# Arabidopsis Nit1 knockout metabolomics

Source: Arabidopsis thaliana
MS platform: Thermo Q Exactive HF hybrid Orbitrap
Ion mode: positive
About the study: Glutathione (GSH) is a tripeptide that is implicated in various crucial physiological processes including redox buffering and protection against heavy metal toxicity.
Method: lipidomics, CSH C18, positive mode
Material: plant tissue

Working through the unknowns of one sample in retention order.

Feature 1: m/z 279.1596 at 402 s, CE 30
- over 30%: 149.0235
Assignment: Tentatively Dibutyl phthalate, CCCCOC(=O)c1ccccc1C(=O)OCCCC or a related isomer (C16H22O4, [M+H]+).
Candidates for C16H22O4 [M+H]+, with the chance of each: Dibutyl phthalate, CCCCOC(=O)c1ccccc1C(=O)OCCCC: 0.48; Diisobutyl phthalate, CC(C)COC(=O)c1ccccc1C(=O)OCC(C)C: 0.07; Octyl hydrogen phthalate, CCCCCCCCOC(=O)c1ccccc1C(=O)O: 0.06; Butyl isobutyl phthalate, CCCCOC(=O)c1ccccc1C(=O)OCC(C)C: 0.03; something else: 0.36
Peak formulas, by exact mass: 149.0235 C8H5O3+ (loss of C8H18O)

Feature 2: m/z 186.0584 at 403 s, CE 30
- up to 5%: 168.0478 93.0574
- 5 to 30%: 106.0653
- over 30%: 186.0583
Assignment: Tentative composition C8H12NO2S+. This spectrum alone may not be enough to confirm it.
Peak formulas, by exact mass: 93.0574 C6H7N+•; 106.0653 C7H8N+ (loss of CH4O2S); 168.0478 C8H10NOS+ (loss of H2O); 186.0583 precursor

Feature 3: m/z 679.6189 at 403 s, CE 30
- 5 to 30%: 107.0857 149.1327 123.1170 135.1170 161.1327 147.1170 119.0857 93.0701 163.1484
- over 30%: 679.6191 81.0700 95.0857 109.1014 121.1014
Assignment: Candidate ion formulas, none certain: C50H79+ (100% of fragment height). If right, neutral C50H78, [M+H]+. Assuming C50H79+: assigned ions: 163.1484 C12H19+, 161.1327 C12H17+, 149.1327 C11H17+, 147.1170 C11H15+, 135.1170 C10H15+, 123.1170 C9H15+, 119.0857 C9H11+, 109.1014 C8H13+, 107.0857 C8H11+, 95.0857 C7H11+, 93.0701 C7H9+, 81.0700 C6H9+. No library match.

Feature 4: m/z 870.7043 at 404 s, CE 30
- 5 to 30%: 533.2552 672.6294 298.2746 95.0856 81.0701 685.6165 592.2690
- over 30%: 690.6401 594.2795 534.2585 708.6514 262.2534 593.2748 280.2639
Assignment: A weak lead: HexCer 44:2;O4, C50H95NO10, [M+H]+.
Peak formulas, by exact mass: 81.0701 C6H9+; 95.0856 C7H11+; 262.2534 C18H32N+; 280.2639 C18H34NO+; 298.2746 C18H36NO2+; 672.6294 C44H82NO3+ (loss of C6H14O7); 690.6401 C44H84NO4+ (loss of C6H12O6); 708.6514 C44H86NO5+ (loss of C6H10O5)

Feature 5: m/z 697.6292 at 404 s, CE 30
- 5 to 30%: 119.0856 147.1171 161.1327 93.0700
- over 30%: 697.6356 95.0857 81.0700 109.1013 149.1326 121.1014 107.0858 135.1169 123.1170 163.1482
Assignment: Candidate ion formulas, none certain: C50H81O+ (96% of fragment height). If right, neutral C50H80O, [M+H]+. Assuming C50H81O+: peaks explained: 163.1482 C12H19+, 161.1327 C12H17+, 149.1326 C11H17+, 147.1171 C11H15+, 135.1169 C10H15+, 123.1170 C9H15+, 119.0856 C9H11+, 109.1013 C8H13+, 107.0858 C8H11+, 95.0857 C7H11+, 93.0700 C7H9+, 81.0700 C6H9+. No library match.

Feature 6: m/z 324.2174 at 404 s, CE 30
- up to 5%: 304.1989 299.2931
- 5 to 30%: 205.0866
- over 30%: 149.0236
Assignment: [M+NH4]+ of C18H26O4; probably Dipentyl phthalate, CCCCCOC(=O)c1ccccc1C(=O)OCCCCC or a near isomer.
Peak formulas, by exact mass: 149.0236 C8H5O3+ (loss of C10H25NO)

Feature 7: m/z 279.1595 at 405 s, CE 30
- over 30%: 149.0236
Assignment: Tentatively Dibutyl phthalate, CCCCOC(=O)c1ccccc1C(=O)OCCCC or a related isomer (C16H22O4, [M+H]+). Class: Benzene and substituted derivatives.
Candidates for C16H22O4 [M+H]+, with the chance of each: Dibutyl phthalate, CCCCOC(=O)c1ccccc1C(=O)OCCCC: 0.48; Diisobutyl phthalate, CC(C)COC(=O)c1ccccc1C(=O)OCC(C)C: 0.07; Octyl hydrogen phthalate, CCCCCCCCOC(=O)c1ccccc1C(=O)O: 0.05; something else: 0.40
Peak formulas, by exact mass: 149.0236 C8H5O3+ (loss of C8H18O)

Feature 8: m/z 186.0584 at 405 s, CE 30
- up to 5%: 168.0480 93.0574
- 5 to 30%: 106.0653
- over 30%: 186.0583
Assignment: Tentative composition C8H12NO2S+. This spectrum alone may not be enough to confirm it.
Peak formulas, by exact mass: 93.0574 C6H7N+•; 106.0653 C7H8N+ (loss of CH4O2S); 168.0480 C8H10NOS+ (loss of H2O); 186.0583 precursor

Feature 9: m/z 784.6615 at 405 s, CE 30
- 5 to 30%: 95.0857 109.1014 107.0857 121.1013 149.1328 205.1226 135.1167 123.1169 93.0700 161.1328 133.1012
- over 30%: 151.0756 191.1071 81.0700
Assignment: Tentative composition C53H86NO3+.
Peak formulas, by exact mass: 81.0700 C6H9+; 93.0700 C7H9+; 95.0857 C7H11+; 107.0857 C8H11+; 109.1014 C8H13+; 123.1169 C9H15+; 133.1012 C10H13+; 135.1167 C10H15+; 149.1328 C11H17+; 151.0756 C9H11O2+; 161.1328 C12H17+; 191.1071 C12H15O2+; 205.1226 C13H17O2+

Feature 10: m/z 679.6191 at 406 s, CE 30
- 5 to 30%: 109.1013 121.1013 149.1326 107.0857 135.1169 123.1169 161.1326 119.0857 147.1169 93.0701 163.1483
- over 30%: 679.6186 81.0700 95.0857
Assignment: Candidate ion formulas, none certain: C50H79+ (100% of fragment height). If right, neutral C50H78, [M+H]+. Assuming C50H79+: fragments: 163.1483 C12H19+, 161.1326 C12H17+, 149.1326 C11H17+, 147.1169 C11H15+, 135.1169 C10H15+, 123.1169 C9H15+, 119.0857 C9H11+, 109.1013 C8H13+, 107.0857 C8H11+, 95.0857 C7H11+, 93.0701 C7H9+, 81.0700 C6H9+. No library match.

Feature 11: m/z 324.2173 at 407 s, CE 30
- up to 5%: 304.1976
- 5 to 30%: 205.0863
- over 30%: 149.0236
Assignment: [M+NH4]+ of C18H26O4; probably Dipentyl phthalate, CCCCCOC(=O)c1ccccc1C(=O)OCCCCC or a near isomer.
Peak formulas, by exact mass: 149.0236 C8H5O3+ (loss of C10H25NO)

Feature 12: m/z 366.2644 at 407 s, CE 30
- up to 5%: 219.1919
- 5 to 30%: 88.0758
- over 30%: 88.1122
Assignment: Tentative composition C21H36NO4+.
Peak formulas, by exact mass: 88.0758 C4H10NO+; 88.1122 C5H14N+

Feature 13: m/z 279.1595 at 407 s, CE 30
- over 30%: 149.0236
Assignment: Tentatively Dibutyl phthalate, CCCCOC(=O)c1ccccc1C(=O)OCCCC or a related isomer (C16H22O4, [M+H]+).
Candidates for C16H22O4 [M+H]+, with the chance of each: Dibutyl phthalate, CCCCOC(=O)c1ccccc1C(=O)OCCCC: 0.47; Diisobutyl phthalate, CC(C)COC(=O)c1ccccc1C(=O)OCC(C)C: 0.06; Octyl hydrogen phthalate, CCCCCCCCOC(=O)c1ccccc1C(=O)O: 0.05; something else: 0.42
Peak formulas, by exact mass: 149.0236 C8H5O3+ (loss of C8H18O)

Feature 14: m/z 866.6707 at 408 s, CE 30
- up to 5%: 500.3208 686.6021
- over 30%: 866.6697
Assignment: C48H93NNaO10+; most likely C48H93NO10 as [M+Na]+. No structure assigned.
Peak formulas, by exact mass: 500.3208 C24H47NNaO8+; 866.6697 precursor

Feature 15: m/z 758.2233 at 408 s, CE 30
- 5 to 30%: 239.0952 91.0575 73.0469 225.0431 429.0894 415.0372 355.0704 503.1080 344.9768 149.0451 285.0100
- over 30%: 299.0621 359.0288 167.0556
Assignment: Reads as siloxane background ion.

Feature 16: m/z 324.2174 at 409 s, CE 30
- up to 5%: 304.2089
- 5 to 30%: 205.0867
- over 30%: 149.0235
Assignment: C18H30NO4+; most likely C18H26O4 as [M+NH4]+. No structure assigned.
Candidates for C18H26O4 [M+NH4]+, with the chance of each: 1-O-butyl 2-O-hexyl benzene-1,2-dicarboxylate, CCCCCCOC(=O)c1ccccc1C(=O)OCCCC: 0.12; something else: 0.88
Peak formulas, by exact mass: 149.0235 C8H5O3+ (loss of C10H25NO)

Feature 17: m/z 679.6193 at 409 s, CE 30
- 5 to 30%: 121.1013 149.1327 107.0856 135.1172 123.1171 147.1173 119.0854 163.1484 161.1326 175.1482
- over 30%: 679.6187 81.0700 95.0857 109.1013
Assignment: Candidate ion formulas, none certain: C50H79+ (96% of fragment height). If right, neutral C50H78, [M+H]+. Assuming C50H79+: main product ions: 175.1482 C13H19+, 163.1484 C12H19+, 161.1326 C12H17+, 149.1327 C11H17+, 147.1173 C11H15+, 135.1172 C10H15+, 123.1171 C9H15+, 119.0854 C9H11+, 109.1013 C8H13+, 107.0856 C8H11+, 95.0857 C7H11+, 81.0700 C6H9+. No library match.

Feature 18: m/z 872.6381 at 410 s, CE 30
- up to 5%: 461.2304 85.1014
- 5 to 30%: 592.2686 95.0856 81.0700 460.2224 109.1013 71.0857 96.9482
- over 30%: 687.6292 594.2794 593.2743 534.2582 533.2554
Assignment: Tentative composition C48H91NO10P+. The spectrum may be mixed.

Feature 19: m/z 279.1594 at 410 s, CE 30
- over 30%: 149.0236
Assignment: Tentatively Dibutyl phthalate, CCCCOC(=O)c1ccccc1C(=O)OCCCC or a related isomer (C16H22O4, [M+H]+).
Candidates for C16H22O4 [M+H]+, with the chance of each: Dibutyl phthalate, CCCCOC(=O)c1ccccc1C(=O)OCCCC: 0.48; Diisobutyl phthalate, CC(C)COC(=O)c1ccccc1C(=O)OCC(C)C: 0.07; Octyl hydrogen phthalate, CCCCCCCCOC(=O)c1ccccc1C(=O)O: 0.06; Butyl isobutyl phthalate, CCCCOC(=O)c1ccccc1C(=O)OCC(C)C: 0.03; something else: 0.36
Peak formulas, by exact mass: 149.0236 C8H5O3+ (loss of C8H18O)

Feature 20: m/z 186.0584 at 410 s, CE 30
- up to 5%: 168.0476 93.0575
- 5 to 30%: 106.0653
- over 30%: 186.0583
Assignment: Tentative composition C8H12NO2S+. This spectrum alone may not be enough to confirm it.
Peak formulas, by exact mass: 93.0575 C6H7N+•; 106.0653 C7H8N+ (loss of CH4O2S); 168.0476 C8H10NOS+ (loss of H2O); 186.0583 precursor

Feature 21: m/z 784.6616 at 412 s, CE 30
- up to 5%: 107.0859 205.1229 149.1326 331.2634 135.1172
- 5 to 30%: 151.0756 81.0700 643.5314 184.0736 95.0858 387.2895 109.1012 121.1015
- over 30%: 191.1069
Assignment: Tentative composition C53H86NO3+. This ion alone may not settle the call.
Peak formulas, by exact mass: 81.0700 C6H9+; 95.0858 C7H11+; 107.0859 C8H11+; 109.1012 C8H13+; 151.0756 C9H11O2+; 191.1069 C12H15O2+; 205.1229 C13H17O2+; 387.2895 C25H39O3+; 643.5314 C44H69NO2+•

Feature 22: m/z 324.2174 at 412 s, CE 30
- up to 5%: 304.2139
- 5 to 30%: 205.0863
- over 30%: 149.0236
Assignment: C18H30NO4+; most likely C18H26O4 as [M+NH4]+. No structure assigned.
Candidates for C18H26O4 [M+NH4]+, with the chance of each: 1-O-butyl 2-O-hexyl benzene-1,2-dicarboxylate, CCCCCCOC(=O)c1ccccc1C(=O)OCCCC: 0.13; something else: 0.87
Peak formulas, by exact mass: 149.0236 C8H5O3+ (loss of C10H25NO)

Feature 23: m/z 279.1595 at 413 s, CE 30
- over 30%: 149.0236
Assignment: Tentatively Dibutyl phthalate, CCCCOC(=O)c1ccccc1C(=O)OCCCC or a related isomer (C16H22O4, [M+H]+).
Candidates for C16H22O4 [M+H]+, with the chance of each: Dibutyl phthalate, CCCCOC(=O)c1ccccc1C(=O)OCCCC: 0.48; Diisobutyl phthalate, CC(C)COC(=O)c1ccccc1C(=O)OCC(C)C: 0.07; Octyl hydrogen phthalate, CCCCCCCCOC(=O)c1ccccc1C(=O)O: 0.05; Butyl isobutyl phthalate, CCCCOC(=O)c1ccccc1C(=O)OCC(C)C: 0.03; something else: 0.37
Peak formulas, by exact mass: 149.0236 C8H5O3+ (loss of C8H18O)

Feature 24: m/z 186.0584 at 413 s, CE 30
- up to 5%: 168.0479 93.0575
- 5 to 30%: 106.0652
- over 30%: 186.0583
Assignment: Tentative composition C8H12NO2S+. This spectrum alone may not be enough to confirm it.
Peak formulas, by exact mass: 93.0575 C6H7N+•; 106.0652 C7H8N+ (loss of CH4O2S); 168.0479 C8H10NOS+ (loss of H2O); 186.0583 precursor

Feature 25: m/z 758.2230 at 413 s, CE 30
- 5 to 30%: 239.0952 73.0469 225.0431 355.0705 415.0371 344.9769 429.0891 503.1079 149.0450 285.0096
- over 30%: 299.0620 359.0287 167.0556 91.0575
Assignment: Reads as siloxane background ion.

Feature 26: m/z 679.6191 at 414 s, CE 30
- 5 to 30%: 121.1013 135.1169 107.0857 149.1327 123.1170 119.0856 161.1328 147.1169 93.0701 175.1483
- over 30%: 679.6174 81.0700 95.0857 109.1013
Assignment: Candidate ion formulas, none certain: C50H79+ (100% of fragment height). If right, neutral C50H78, [M+H]+. Assuming C50H79+: peaks explained: 175.1483 C13H19+, 161.1328 C12H17+, 149.1327 C11H17+, 147.1169 C11H15+, 135.1169 C10H15+, 123.1170 C9H15+, 119.0856 C9H11+, 109.1013 C8H13+, 107.0857 C8H11+, 95.0857 C7H11+, 93.0701 C7H9+, 81.0700 C6H9+. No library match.

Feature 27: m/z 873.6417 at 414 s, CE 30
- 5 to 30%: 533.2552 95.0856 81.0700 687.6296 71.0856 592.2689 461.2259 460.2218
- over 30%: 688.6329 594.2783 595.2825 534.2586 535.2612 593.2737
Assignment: Tentative composition C48H91NO10P+. The selected precursor is its M+1 isotope peak. The spectrum may be mixed.

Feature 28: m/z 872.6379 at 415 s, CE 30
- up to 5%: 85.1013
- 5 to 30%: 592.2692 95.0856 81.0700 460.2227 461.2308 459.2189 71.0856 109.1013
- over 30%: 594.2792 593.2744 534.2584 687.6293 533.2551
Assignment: Tentative composition C48H91NO10P+. The spectrum may be mixed.

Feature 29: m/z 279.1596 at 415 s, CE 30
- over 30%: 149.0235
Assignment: Tentatively Dibutyl phthalate, CCCCOC(=O)c1ccccc1C(=O)OCCCC or a related isomer (C16H22O4, [M+H]+).
Candidates for C16H22O4 [M+H]+, with the chance of each: Dibutyl phthalate, CCCCOC(=O)c1ccccc1C(=O)OCCCC: 0.48; Diisobutyl phthalate, CC(C)COC(=O)c1ccccc1C(=O)OCC(C)C: 0.07; Octyl hydrogen phthalate, CCCCCCCCOC(=O)c1ccccc1C(=O)O: 0.05; something else: 0.40
Peak formulas, by exact mass: 149.0235 C8H5O3+ (loss of C8H18O)
